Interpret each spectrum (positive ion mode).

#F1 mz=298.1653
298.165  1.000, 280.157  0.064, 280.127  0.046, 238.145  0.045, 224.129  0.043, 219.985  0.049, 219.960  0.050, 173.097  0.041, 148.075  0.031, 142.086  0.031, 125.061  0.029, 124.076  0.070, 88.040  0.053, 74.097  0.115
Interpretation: Best ion formula, uncertain: C15H24NO5+. A better scan would help confirm this. Estimated probability 0.76. It comes off at 1.1 min.
Peaks: m/z 74.097 C4H12N+; m/z 88.040 C3H6NO2+; m/z 124.076 C7H10NO+; m/z 125.061 C7H9O2+; m/z 142.086 C7H12NO2+; m/z 173.097 C12H13O+; m/z 224.129 C12H18NO3+ (loss of C3H6O2); m/z 238.145 C13H20NO3+ (loss of C2H4O2); m/z 298.165 C15H24NO5+ (precursor)

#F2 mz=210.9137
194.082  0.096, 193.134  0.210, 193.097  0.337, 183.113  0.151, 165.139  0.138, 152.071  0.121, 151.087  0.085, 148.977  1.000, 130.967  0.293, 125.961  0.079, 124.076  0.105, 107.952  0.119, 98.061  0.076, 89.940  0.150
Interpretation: No confident formula. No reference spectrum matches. It comes off at 1.0 min.

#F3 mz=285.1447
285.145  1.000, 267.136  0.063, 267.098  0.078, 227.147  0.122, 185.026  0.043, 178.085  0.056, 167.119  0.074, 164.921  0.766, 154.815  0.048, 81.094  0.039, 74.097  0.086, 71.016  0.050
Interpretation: Best ion formula, uncertain: C13H21N2O5+. This ion alone may not settle the call. It comes off at 1.1 min.

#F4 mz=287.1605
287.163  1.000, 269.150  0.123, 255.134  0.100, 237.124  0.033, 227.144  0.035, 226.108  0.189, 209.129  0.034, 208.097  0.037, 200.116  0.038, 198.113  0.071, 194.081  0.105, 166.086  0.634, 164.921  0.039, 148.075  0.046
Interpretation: Best ion formula, uncertain: C13H23N2O5+. Estimated probability 0.75. It comes off at 1.0 min.
Peaks: m/z 148.075 C9H10NO+; m/z 166.086 C9H12NO2+; m/z 198.113 C10H16NO3+ (loss of C3H7NO2); m/z 208.097 C11H14NO3+ (loss of C2H9NO2); m/z 209.129 C11H17N2O2+ (loss of C2H6O3); m/z 226.108 C11H16NO4+ (loss of C2H7NO); m/z 237.124 C12H17N2O3+ (loss of CH6O2); m/z 255.134 C12H19N2O4+ (loss of CH4O); m/z 269.150 C13H21N2O4+ (loss of H2O); m/z 287.163 C13H23N2O5+ (precursor)

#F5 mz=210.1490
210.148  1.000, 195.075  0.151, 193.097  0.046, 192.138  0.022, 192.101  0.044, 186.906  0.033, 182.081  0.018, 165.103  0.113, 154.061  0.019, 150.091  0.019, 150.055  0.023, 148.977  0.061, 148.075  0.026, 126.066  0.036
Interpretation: Best ion formula, uncertain: C12H20NO2+. A better scan would help confirm this. It comes off at 1.1 min.

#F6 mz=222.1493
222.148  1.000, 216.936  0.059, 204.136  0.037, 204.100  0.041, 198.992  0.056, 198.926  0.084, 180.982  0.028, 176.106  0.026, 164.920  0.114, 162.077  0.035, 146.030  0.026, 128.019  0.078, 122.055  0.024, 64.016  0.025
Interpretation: Best ion formula, uncertain: C13H20NO2+. This spectrum alone may not be enough to confirm it. It comes off at 0.9 min.

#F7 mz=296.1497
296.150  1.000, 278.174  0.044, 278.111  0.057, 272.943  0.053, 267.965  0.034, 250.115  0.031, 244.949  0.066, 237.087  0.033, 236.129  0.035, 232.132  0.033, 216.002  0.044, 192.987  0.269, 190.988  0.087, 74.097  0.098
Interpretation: Best ion formula, uncertain: C15H22NO5+. This ion alone may not settle the call. It comes off at 1.0 min.

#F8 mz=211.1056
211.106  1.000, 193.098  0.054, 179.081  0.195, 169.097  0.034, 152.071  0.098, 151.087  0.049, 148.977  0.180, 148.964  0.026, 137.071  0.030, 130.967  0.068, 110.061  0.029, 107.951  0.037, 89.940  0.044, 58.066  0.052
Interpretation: Ion formula C8H16N2NaO3+; adduct and structure open. This ion alone may not settle the call. It comes off at 1.1 min.

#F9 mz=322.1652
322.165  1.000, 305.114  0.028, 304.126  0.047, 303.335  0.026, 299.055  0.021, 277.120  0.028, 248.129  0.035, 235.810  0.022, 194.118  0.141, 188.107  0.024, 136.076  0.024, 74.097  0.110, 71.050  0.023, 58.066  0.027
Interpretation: Best ion formula, uncertain: C17H24NO5+. A better scan would help confirm this. Estimated probability 0.79. It comes off at 1.2 min.
Peaks: m/z 58.066 C3H8N+; m/z 71.050 C4H7O+; m/z 74.097 C4H12N+; m/z 136.076 C8H10NO+; m/z 188.107 C12H14NO+; m/z 194.118 C11H16NO2+; m/z 248.129 C14H18NO3+ (loss of C3H6O2); m/z 322.165 C17H24NO5+ (precursor)

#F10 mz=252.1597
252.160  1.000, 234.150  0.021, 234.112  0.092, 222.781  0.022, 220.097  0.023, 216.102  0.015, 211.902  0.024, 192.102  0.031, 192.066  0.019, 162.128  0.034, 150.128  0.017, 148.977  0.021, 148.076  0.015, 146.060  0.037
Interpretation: Ion formula C14H22NO3+; adduct and structure open. A better scan would help confirm this. It comes off at 1.0 min.

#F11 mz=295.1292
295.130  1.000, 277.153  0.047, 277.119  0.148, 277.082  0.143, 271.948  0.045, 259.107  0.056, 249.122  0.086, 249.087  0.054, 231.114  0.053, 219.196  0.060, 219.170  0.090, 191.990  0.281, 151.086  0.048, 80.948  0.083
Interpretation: Ion formula C14H19N2O5+; adduct and structure open. A better scan would help confirm this. It comes off at 1.1 min.

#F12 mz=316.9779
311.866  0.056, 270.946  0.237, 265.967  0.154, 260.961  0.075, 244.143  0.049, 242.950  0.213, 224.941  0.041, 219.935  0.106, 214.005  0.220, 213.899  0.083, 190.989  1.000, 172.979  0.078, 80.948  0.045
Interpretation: Likely inorganic or metal-containing ion. Estimated probability 0.80. It comes off at 1.0 min.

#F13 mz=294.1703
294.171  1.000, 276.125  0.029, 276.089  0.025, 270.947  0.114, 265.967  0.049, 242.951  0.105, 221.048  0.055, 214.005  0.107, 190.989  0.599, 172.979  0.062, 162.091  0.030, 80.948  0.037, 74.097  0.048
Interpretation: Best ion formula, uncertain: C16H24NO4+. A better scan would help confirm this. It comes off at 1.1 min.

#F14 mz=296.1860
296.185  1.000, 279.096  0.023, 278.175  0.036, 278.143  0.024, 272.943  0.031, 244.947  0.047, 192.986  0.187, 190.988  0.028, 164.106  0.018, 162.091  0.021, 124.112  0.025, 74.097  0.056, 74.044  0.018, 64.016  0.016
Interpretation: Best ion formula, uncertain: C16H26NO4+. A better scan would help confirm this. It comes off at 1.0 min.

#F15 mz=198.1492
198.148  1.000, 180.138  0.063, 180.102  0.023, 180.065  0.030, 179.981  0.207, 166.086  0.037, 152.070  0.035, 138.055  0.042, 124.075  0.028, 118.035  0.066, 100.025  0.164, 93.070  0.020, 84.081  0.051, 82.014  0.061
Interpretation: Best ion formula, uncertain: C11H20NO2+. Possibly formed in the source. It comes off at 1.0 min.

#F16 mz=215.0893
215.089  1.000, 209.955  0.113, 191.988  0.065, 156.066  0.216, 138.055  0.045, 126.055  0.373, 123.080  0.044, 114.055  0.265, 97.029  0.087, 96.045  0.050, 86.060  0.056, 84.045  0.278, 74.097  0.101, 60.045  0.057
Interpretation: By mass alone: 138.055 C7H8NO2+, 96.045 C5H6NO+, 86.060 C4H8NO+, 84.045 C4H6NO+, 60.045 C2H6NO+. Commonly read as 84.045 (glutamate or glutamine fragment), though other structures fit. No confident formula. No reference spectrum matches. It comes off at 1.0 min.

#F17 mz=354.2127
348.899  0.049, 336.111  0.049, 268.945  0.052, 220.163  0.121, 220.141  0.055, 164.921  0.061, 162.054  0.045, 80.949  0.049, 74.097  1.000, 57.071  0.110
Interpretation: By mass alone: 74.097 C4H12N+. Formula candidates: C15H32NO8+ (30% of fragment height). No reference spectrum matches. It comes off at 1.0 min.

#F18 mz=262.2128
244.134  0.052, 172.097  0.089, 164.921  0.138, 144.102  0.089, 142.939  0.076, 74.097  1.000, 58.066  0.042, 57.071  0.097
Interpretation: By mass alone: 144.102 C7H14NO2+, 74.097 C4H12N+. No confident formula. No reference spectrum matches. It comes off at 1.1 min.

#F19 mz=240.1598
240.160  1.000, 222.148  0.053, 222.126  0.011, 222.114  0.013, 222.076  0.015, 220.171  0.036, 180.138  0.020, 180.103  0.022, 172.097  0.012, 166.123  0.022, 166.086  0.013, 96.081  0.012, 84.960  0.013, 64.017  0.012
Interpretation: Ion formula C13H22NO3+; adduct and structure open. A better scan would help confirm this. It comes off at 0.9 min.

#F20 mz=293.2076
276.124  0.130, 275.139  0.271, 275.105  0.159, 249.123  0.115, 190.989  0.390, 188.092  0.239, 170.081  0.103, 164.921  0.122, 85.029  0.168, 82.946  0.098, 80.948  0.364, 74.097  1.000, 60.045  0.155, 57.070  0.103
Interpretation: By mass alone: 85.029 C4H5O2+, 74.097 C4H12N+, 57.070 C4H9+. No confident formula. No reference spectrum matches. It comes off at 0.9 min.

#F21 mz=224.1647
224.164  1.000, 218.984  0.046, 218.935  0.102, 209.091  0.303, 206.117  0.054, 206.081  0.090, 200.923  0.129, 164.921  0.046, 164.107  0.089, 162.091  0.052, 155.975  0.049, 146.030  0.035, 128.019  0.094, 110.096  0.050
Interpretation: Best ion formula, uncertain: C13H22NO2+. A better scan would help confirm this. It comes off at 1.1 min.

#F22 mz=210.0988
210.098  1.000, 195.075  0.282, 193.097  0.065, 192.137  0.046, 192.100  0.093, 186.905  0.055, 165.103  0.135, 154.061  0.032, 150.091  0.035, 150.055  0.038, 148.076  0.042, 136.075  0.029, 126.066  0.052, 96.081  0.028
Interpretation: Ion C8H12N5O2+, likely [M+H]+ of C8H11N5O2; structure open. A better scan would help confirm this. Estimated probability 0.81. It comes off at 1.1 min.
Peaks: m/z 96.081 C6H10N+; m/z 126.066 C5H8N3O+ (loss of C3H4N2O); m/z 148.076 C7H8N4+•; m/z 150.091 C7H10N4+•; m/z 154.061 C6H8N3O2+ (loss of C2H4N2); m/z 193.097 C8H11N5O+•; m/z 195.075 C7H9N5O2+•; m/z 210.098 C8H12N5O2+ (precursor)
Candidates for C8H11N5O2 [M+H]+, with the chance of each: 8-Aminocaffeine, Cn1c(=O)c2c(nc(N)n2C)n(C)c1=O: 6%; 8-hydroxy-6-imino-1,3,9-trimethylpurin-2-one, Cn1c(=N)c2nc(O)n(C)c2n(C)c1=O: 4%; 2-amino-6-methoxy-7,9-dimethylpurin-8-one, COc1nc(N)nc2c1n(C)c(=O)n2C: 3%; not listed: 87%

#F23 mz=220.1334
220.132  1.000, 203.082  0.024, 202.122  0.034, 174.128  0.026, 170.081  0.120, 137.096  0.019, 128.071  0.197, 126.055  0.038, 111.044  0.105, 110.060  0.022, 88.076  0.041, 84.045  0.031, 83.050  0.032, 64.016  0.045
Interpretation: Ion C13H18NO2+, likely [M+H]+ of C13H17NO2; structure open. Estimated probability 0.78. It comes off at 1.2 min.
Peaks: m/z 83.050 C5H7O+; m/z 84.045 C4H6NO+; m/z 88.076 C4H10NO+; m/z 110.060 C6H8NO+; m/z 111.044 C6H7O2+; m/z 126.055 C6H8NO2+ (loss of C7H10); m/z 128.071 C6H10NO2+ (loss of C7H8); m/z 137.096 C9H13O+ (loss of C4H5NO); m/z 174.128 C12H16N+ (loss of CH2O2); m/z 220.132 C13H18NO2+ (precursor)

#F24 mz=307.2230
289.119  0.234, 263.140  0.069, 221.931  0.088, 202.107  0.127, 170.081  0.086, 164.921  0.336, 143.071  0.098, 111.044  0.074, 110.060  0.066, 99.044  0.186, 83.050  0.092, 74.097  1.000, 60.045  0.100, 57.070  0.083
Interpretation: By mass alone: 99.044 C5H7O2+, 83.050 C5H7O+, 74.097 C4H12N+, 57.070 C4H9+. No confident formula. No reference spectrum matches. It comes off at 1.1 min.

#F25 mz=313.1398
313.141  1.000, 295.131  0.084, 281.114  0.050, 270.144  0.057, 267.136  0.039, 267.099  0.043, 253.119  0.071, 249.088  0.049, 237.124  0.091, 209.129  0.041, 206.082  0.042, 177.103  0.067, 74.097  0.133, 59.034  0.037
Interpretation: Best ion formula, uncertain: C14H21N2O6+. A better scan would help confirm this. Estimated probability 0.79. It comes off at 1.0 min.
Peaks: m/z 74.097 C4H12N+; m/z 177.103 C10H13N2O+; m/z 206.082 C11H12NO3+; m/z 209.129 C11H17N2O2+; m/z 237.124 C12H17N2O3+ (loss of C2H4O3); m/z 249.088 C12H13N2O4+ (loss of C2H8O2); m/z 253.119 C12H17N2O4+ (loss of C2H4O2); m/z 267.099 C12H15N2O5+ (loss of C2H6O); m/z 267.136 C13H19N2O4+ (loss of CH2O2); m/z 281.114 C13H17N2O5+ (loss of CH4O); m/z 295.131 C14H19N2O5+ (loss of H2O); m/z 313.141 C14H21N2O6+ (precursor)

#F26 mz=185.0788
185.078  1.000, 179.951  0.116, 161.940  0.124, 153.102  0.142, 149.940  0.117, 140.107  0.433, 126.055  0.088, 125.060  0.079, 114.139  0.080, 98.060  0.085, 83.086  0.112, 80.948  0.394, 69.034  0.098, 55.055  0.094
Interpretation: By mass alone: 126.055 C6H8NO2+, 83.086 C6H11+. No confident formula. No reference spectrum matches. It comes off at 0.9 min.

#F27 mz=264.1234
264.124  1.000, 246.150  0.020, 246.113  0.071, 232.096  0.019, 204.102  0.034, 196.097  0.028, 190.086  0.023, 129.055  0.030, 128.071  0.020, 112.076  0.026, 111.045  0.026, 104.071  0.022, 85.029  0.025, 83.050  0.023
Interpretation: Best ion formula, uncertain: C14H18NO4+. Estimated probability 0.88. It comes off at 1.0 min.
Peaks: m/z 83.050 C5H7O+; m/z 85.029 C4H5O2+; m/z 104.071 C4H10NO2+; m/z 111.045 C6H7O2+; m/z 112.076 C6H10NO+; m/z 128.071 C6H10NO2+; m/z 129.055 C6H9O3+; m/z 190.086 C11H12NO2+ (loss of C3H6O2); m/z 196.097 C10H14NO3+ (loss of C4H4O); m/z 204.102 C12H14NO2+ (loss of C2H4O2); m/z 246.113 C14H16NO3+ (loss of H2O); m/z 264.124 C14H18NO4+ (precursor)

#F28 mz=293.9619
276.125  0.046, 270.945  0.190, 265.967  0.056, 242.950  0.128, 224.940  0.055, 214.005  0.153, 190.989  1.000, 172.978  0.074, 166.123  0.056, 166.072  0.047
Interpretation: Likely inorganic or metal-containing ion. Estimated probability 0.80. It comes off at 1.0 min.

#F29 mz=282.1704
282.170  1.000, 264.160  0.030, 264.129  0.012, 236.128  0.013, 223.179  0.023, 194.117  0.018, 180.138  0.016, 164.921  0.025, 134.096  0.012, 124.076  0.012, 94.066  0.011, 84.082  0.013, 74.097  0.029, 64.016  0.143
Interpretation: Best ion formula, uncertain: C15H24NO4+. Estimated probability 0.53. It comes off at 0.9 min.
Peaks: m/z 74.097 C4H12N+; m/z 84.082 C5H10N+; m/z 94.066 C6H8N+; m/z 124.076 C7H10NO+; m/z 134.096 C9H12N+; m/z 180.138 C11H18NO+; m/z 194.117 C11H16NO2+ (loss of C4H8O2); m/z 236.128 C13H18NO3+ (loss of C2H6O); m/z 264.160 C15H22NO3+ (loss of H2O); m/z 282.170 C15H24NO4+ (precursor)
Candidates for C15H23NO4 [M+H]+, with the chance of each: ethyl 4-[bis(2-hydroxypropyl)amino]benzoate, CCOC(=O)c1ccc(N(CC(C)O)CC(C)O)cc1: 39%; not listed: 61%

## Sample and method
Source given for the study: environmental samples
Instrument: Q Exactive
This injection: method: LC-MS/MS positive mode, Q Exactive; setting: CTD cast seawater; material: seawater dissolved organic matter (PPL extract)
Title: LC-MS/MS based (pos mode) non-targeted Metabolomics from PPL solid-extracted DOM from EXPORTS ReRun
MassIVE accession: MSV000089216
